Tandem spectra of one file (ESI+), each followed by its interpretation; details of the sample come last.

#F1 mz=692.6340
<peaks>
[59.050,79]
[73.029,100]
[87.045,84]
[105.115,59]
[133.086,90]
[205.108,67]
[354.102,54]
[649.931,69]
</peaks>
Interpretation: Best ion formula, uncertain: C47H82NO2+. This scan alone may not settle the call. Estimated probability 0.72. tR 104 s. Collision energy 20.
Peak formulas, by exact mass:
59.050 C3H7O+
73.029 C3H5O2+
87.045 C4H7O2+

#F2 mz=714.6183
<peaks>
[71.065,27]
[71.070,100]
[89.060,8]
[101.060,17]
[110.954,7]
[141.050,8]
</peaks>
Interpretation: Best ion formula, uncertain: C47H81NNaO2+. This ion alone may not settle the call. Some main peaks are unassigned, so the spectrum may be mixed. tR 107 s. Collision energy 20.

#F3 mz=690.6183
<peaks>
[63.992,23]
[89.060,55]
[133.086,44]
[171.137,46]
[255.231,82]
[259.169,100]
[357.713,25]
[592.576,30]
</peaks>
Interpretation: Best ion formula, uncertain: C47H80NO2+. This scan alone may not settle the call. Estimated probability 0.73. tR 107 s. Collision energy 20.
Peak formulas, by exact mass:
171.137 C10H19O2+
255.231 C16H31O2+
259.169 C17H23O2+
Chance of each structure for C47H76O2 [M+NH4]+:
CCC=CCC=CCC=CCC=CCCCCCC(=O)OC1CCC2(C)C(=CCC3C2CCC2(C)C(C(C)CCC(C)C(C)C)CCC32)C1 23%
SE 29:1/18:4, CCC=CCC=CCC=CCC=CCCCCC(=O)OC1CCC2(C)C(=CCC3C2CCC2(C)C(C(C)CCC(CC)C(C)C)CCC32)C1 8%
not listed 69%

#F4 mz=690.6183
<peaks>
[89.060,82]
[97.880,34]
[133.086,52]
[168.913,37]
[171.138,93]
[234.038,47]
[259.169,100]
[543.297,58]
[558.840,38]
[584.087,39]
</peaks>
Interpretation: Best ion formula, uncertain: C47H80NO2+. This scan alone may not settle the call. Some main peaks are unassigned, so the spectrum may be mixed. tR 105 s. Collision energy 20.

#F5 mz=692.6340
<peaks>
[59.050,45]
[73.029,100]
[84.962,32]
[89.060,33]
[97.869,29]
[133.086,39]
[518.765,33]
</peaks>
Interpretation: Probably CE 20:3, C47H78O2, as [M+NH4]+. This scan alone may not settle the call. Estimated probability 0.71. tR 106 s. Collision energy 20.
Peak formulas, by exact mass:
59.050 C3H7O+
73.029 C3H5O2+

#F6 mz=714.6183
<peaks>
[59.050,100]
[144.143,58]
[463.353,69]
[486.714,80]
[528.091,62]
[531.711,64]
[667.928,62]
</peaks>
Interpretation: Best ion formula, uncertain: C47H81NNaO2+. This ion alone may not settle the call. Some main peaks are unassigned, so the spectrum may be mixed. tR 105 s. Collision energy 20.

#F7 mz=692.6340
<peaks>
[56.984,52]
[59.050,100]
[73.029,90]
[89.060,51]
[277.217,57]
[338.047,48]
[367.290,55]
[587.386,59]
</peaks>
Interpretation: Best ion formula, uncertain: C47H82NO2+. This scan alone may not settle the call. Estimated probability 0.75. tR 108 s. Collision energy 20.
Peak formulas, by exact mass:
59.050 C3H7O+
73.029 C3H5O2+
277.217 C18H29O2+

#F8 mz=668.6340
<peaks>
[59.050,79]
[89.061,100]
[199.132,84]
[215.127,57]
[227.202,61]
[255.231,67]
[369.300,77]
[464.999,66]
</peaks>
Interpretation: Best ion formula, uncertain: C45H82NO2+. Estimated probability 0.52. tR 108 s. Collision energy 20.
Peak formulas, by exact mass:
59.050 C3H7O+
227.202 C14H27O2+
255.231 C16H31O2+

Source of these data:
Source: Homo sapiens
Mass spectrometer: Thermo Q Exactive Plus Orbitrap
Clinical group: lean
Material: adipose tissue
Run details: depot location: Subcutaneous
Dataset: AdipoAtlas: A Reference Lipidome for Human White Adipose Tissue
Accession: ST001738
